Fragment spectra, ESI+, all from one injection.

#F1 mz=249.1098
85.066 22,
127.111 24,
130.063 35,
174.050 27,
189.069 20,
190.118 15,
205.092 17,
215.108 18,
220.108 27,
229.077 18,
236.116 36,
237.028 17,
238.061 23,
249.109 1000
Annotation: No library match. Formula: undetermined. Elutes at 3.8 min.

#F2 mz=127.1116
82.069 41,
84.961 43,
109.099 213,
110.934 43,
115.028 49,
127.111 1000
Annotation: C8H15O+; most likely C8H14O as [M+H]+. No structure assigned. Elutes at 3.9 min.

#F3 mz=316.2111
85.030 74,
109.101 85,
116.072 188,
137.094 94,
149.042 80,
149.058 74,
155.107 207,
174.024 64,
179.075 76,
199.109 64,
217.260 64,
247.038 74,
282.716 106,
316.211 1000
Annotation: Ion formula probably C16H30NO5+. A better scan would help confirm this. Elutes at 3.9 min.

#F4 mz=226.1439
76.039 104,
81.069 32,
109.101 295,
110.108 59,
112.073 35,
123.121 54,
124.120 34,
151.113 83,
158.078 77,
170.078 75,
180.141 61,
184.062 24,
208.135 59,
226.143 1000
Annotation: C12H20NO3+; most likely C12H19NO3 as [M+H]+. No structure assigned. Confidence 0.78. Elutes at 3.9 min.
Annotated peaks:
76.039 C2H6NO2+ loss of C10H14O
109.101 C8H13+ loss of C4H7NO3
151.113 C10H15O+ loss of C2H5NO2
208.135 C12H18NO2+ loss of H2O
226.143 C12H20NO3+ precursor

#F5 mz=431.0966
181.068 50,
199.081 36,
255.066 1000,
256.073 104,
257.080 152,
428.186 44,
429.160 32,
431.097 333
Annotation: C21H19O10+; most likely C21H18O10 as [M+H]+. No structure assigned. Class: Isoflavonoids. Confidence 0.79. Elutes at 3.9 min.
Chance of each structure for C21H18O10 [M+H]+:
daidzein-7-o-glucuronide, O=C(O)C1OC(Oc2ccc3c(=O)c(-c4ccc(O)cc4)coc3c2)C(O)C(O)C1O 0.49
Daidzein 4'-O-glucuronide, O=C(O)C1OC(Oc2ccc(-c3coc4cc(O)ccc4c3=O)cc2)C(O)C(O)C1O 0.06
none of these 0.45
Annotated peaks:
255.066 C15H11O4+ loss of C6H8O6
256.073 C15H12O4+•
257.080 C15H13O4+ loss of C6H6O6
431.097 C21H19O10+ precursor

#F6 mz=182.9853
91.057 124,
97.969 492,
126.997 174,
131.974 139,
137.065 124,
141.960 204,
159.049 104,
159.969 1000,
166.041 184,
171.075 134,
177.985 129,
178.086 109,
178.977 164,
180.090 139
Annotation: Likely inorganic or metal-containing ion. A better scan would help confirm this. Confidence 0.78. Elutes at 3.9 min.

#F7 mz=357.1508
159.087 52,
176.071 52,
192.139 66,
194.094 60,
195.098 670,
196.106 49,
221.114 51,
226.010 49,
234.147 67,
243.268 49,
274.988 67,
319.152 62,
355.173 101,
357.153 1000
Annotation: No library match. Formula: undetermined. Mass differences fit C6H10O5 to 195.098. Elutes at 4.0 min.

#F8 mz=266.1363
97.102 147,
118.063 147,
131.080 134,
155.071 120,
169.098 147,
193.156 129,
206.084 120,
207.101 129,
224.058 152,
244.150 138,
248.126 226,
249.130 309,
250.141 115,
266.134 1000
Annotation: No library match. Formula: undetermined. Mass differences fit H2O to 248.126. Elutes at 4.0 min.

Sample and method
Sample origin: Mus musculus
Mass spectrometer: maXis
Treatment: poly I:C, Streptococcus
Material: urine
Data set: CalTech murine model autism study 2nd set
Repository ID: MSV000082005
